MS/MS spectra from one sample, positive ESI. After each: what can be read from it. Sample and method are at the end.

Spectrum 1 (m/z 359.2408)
strong (>30%): 359.241 [C17H36NaO6+ precursor]
medium (5-30%): 59.061 85.029 [C4H5O2+] 88.113
weak (<5%): 57.071 [C4H9+] 109.102 [C8H13+] 216.994
Best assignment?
Likely formula C17H36O6 ([M+Na]+, ion C17H36NaO6+). Class: Organooxygen compounds. This ion alone may not settle the call. Observed at 2.3 min.

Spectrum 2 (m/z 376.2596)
strong (>30%): 376.260 [C21H34N3O3+ precursor]
medium (5-30%): 57.071 [C4H9+ (piece *C(C)(C)C)] 209.129 [C11H17N2O2+] 292.203 [C16H26N3O2+ (piece *Nc1cc(NC(=O)C(C)(C)C)cc(NC(=O)C(C)(C)C)c1)] 293.185 302.187 [C17H24N3O2+ (loss of C4H10O)]
weak (<5%): 91.932 125.071 [C6H9N2O+] 126.055 [C6H8NO2+] 208.145 [C11H18N3O+] 210.113 [C11H16NO3+] 218.129 [C12H16N3O+] 219.113 [C12H15N2O2+] 275.176 [C16H23N2O2+ (piece *c1cc(NC(=O)C(C)(C)C)cc(NC(=O)C(C)(C)C)c1)] 276.180 303.190 358.250 [C21H32N3O2+ (loss of H2O)]
Annotation?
Likely CC(C)(C)C(=O)Nc1cc(NC(=O)C(C)(C)C)cc(NC(=O)C(C)(C)C)c1 (C21H33N3O3, [M+H]+). Class: Benzene and substituted derivatives. Observed at 2.1 min.
Ranked candidates for C21H33N3O3 [M+H]+: CC(C)(C)C(=O)Nc1cc(NC(=O)C(C)(C)C)cc(NC(=O)C(C)(C)C)c1 (0.74); not listed (0.26)

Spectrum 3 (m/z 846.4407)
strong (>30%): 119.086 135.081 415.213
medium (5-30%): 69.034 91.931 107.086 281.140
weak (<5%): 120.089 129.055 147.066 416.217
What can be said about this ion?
By mass alone: 119.086 C9H11+, 107.086 C8H11+. Observed at 2.2 min.

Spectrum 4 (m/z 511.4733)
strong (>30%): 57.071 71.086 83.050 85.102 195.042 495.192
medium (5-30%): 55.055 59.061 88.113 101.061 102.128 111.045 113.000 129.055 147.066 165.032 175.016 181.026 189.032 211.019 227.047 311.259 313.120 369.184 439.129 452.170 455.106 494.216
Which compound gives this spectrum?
Composition C32H63O4+; not identified further. Observed at 2.3 min.

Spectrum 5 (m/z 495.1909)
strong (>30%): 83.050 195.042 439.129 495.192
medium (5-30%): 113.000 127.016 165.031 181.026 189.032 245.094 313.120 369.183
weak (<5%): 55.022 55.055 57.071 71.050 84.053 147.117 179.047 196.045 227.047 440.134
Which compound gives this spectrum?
Mass differences fit C4H8 to 439.129. Tentative formulas, best first: C21H37O9P2+ (score 0.39, explains 92%). Observed at 2.3 min.

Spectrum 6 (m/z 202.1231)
strong (>30%): 174.092 [C11H12NO+ (loss of C2H4)] 202.123 [C13H16NO+ precursor]
weak (<5%): 145.089 173.084 175.095
What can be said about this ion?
Tentatively 6-ethoxy-2,4-dimethylquinoline, CCOc1ccc2nc(C)cc(C)c2c1 (C13H15NO, [M+H]+). Class: Quinolines and derivatives. Observed at 2.3 min.
Ranked candidates for C13H15NO [M+H]+: 6-ethoxy-2,4-dimethylquinoline, CCOc1ccc2nc(C)cc(C)c2c1 (0.67); not listed (0.33)

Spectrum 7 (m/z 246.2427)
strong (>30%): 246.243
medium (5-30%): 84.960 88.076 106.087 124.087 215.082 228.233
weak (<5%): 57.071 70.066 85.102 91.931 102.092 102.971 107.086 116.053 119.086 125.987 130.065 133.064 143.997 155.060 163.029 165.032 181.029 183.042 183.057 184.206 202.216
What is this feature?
Composition C14H32NO2+; not identified further. Observed at 2.1 min.

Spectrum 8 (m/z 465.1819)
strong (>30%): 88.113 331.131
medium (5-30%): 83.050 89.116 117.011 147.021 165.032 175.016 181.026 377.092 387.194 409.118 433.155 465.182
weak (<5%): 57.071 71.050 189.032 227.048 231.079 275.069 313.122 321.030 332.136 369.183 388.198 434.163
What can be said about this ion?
Best ion formula, uncertain: C20H35O8P2+. This ion alone may not settle the call. Observed at 2.1 min.

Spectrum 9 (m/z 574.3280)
strong (>30%): 59.061 104.108 [C5H14NO+] 184.074 574.328 [C26H54ClNO8P+ precursor]
medium (5-30%): 60.082 [C3H10N+] 86.097 [C5H12N+] 88.113 [C5H14N+] 102.128 [C6H16N+] 125.000
weak (<5%): 80.949 91.930 185.077 520.343 556.318
What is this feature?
Best ion formula, uncertain: C26H54ClNO8P+. This scan alone may not settle the call. Observed at 2.3 min.
Ranked candidates for C26H54ClNO8P [M]+: CCCCCCCCC(O)C(Cl)CCCCCCCC(=O)OC(CO)CO[P+]([O-])(O)OCC[N+](C)(C)C (0.12); not listed (0.88)

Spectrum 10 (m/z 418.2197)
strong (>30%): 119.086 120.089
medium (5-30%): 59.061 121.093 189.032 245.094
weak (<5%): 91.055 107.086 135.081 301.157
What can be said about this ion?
By mass alone: 119.086 C9H11+, 59.061 C2H7N2+. Observed at 2.2 min.

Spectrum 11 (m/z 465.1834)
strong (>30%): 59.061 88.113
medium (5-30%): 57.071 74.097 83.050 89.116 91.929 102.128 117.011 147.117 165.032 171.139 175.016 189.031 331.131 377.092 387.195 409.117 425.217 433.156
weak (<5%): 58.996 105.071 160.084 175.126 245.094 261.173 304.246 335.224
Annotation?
By mass alone: 147.117 C11H15+, 102.128 C6H16N+, 88.113 C5H14N+, 74.097 C4H12N+, 59.061 C2H7N2+, 57.071 C4H9+. Observed at 2.4 min.

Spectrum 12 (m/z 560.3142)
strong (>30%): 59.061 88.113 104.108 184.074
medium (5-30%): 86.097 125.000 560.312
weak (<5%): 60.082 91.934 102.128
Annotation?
By mass alone: 104.108 C5H14NO+, 88.113 C5H14N+, 86.097 C5H12N+, 59.061 C2H7N2+. Commonly read as 104.108 (choline), though other structures fit. Observed at 2.3 min.

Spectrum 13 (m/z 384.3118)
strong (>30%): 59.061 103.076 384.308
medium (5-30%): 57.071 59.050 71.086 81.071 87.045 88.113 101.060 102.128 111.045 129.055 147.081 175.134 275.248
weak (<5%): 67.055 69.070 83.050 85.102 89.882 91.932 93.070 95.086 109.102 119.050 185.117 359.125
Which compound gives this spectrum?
By mass alone: 102.128 C6H16N+, 88.113 C5H14N+, 87.045 C4H7O2+, 81.071 C6H9+, 71.086 C5H11+, 59.061 C2H7N2+, 59.050 C3H7O+, 57.071 C4H9+. Observed at 2.4 min.

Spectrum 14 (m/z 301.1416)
strong (>30%): 301.142 [C13H21N2O6+ precursor]
medium (5-30%): 102.092 [C5H12NO+] 106.066 [C7H8N+]
weak (<5%): 59.061 [C2H7N2+] 62.061 [C2H8NO+] 66.960 89.061 [C4H9O2+] 93.058 [C6H7N+•] 95.086 [C7H11+] 118.988 126.878
What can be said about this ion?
Best ion formula, uncertain: C13H21N2O6+. This spectrum alone may not be enough to confirm it. Observed at 2.3 min.

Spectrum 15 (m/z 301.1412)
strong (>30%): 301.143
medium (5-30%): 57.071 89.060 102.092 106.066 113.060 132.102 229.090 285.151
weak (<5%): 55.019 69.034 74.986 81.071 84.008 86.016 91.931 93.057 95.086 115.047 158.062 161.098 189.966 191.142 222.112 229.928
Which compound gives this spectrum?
Best ion formula, uncertain: C16H22NaO4+. This spectrum alone may not be enough to confirm it. Observed at 2.2 min.

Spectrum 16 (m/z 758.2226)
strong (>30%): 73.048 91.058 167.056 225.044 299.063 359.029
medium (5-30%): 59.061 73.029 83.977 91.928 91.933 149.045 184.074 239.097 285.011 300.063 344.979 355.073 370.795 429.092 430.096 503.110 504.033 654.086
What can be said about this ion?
Likely siloxane background ion. Observed at 2.0 min.

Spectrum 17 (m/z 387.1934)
strong (>30%): 175.016 331.131 [C17H19N2O5+ (loss of C4H8)] 387.194 [C21H27N2O5+ precursor]
medium (5-30%): 57.071 [C4H9+] 71.050 [C4H7O+] 83.050 [C5H7O+] 101.060 [C5H9O2+] 227.047 [C12H7N2O3+] 231.078 [C12H11N2O3+] 275.068 [C13H11N2O5+] 332.134
weak (<5%): 59.061 147.117 176.019 181.027
Identity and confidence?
Best ion formula, uncertain: C21H27N2O5+. Observed at 2.3 min.

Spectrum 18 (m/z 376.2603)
strong (>30%): 59.061 [C2H7N2+] 88.113 [C5H14N+] 376.260 [C21H34N3O3+ precursor]
medium (5-30%): 57.071 [C4H9+] 80.949 91.930 209.129 [C11H17N2O2+] 302.187 [C17H24N3O2+ (loss of C4H10O)]
weak (<5%): 69.071 [C5H9+] 192.076 209.772 245.723
Annotation?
Tentatively CC(C)(C)C(=O)Nc1cc(NC(=O)C(C)(C)C)cc(NC(=O)C(C)(C)C)c1 (C21H33N3O3, [M+H]+). Class: Benzene and substituted derivatives. This scan alone may not settle the call. Observed at 2.3 min.
Ranked candidates for C21H33N3O3 [M+H]+: CC(C)(C)C(=O)Nc1cc(NC(=O)C(C)(C)C)cc(NC(=O)C(C)(C)C)c1 (0.57); CC(C)(C)C(=O)Nc1cccc(NC(=O)C(C)(C)C)c1NC(=O)C(C)(C)C (0.04); N-[3,5-bis(2-methylbutanoylamino)phenyl]-2-methylbutanamide, CCC(C)C(=O)Nc1cc(NC(=O)C(C)CC)cc(NC(=O)C(C)CC)c1 (0.03); CC(C)CC(=O)Nc1cc(NC(=O)C(C)(C)C)cc(NC(=O)C(C)(C)C)c1 (0.03); not listed (0.33)

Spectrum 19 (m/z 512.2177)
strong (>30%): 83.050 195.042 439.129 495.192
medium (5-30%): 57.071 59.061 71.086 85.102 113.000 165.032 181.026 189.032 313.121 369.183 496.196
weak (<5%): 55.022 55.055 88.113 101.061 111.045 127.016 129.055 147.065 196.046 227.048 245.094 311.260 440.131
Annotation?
Mass differences fit NH3 to 495.192. By mass alone: 85.102 C6H13+, 71.086 C5H11+, 59.061 C2H7N2+, 57.071 C4H9+. Tentative formulas, best first: C28H31N3NaO5+ (score 0.08, explains 92%). Observed at 2.3 min.

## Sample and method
Organism or sample type: Homo sapiens
Mass spectrometer: Q-Exactive
Preparation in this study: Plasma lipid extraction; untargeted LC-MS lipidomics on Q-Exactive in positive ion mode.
Material: plasma
Clinical group: normal control
Method: positive mode LC-MS, Q-Exactive
Data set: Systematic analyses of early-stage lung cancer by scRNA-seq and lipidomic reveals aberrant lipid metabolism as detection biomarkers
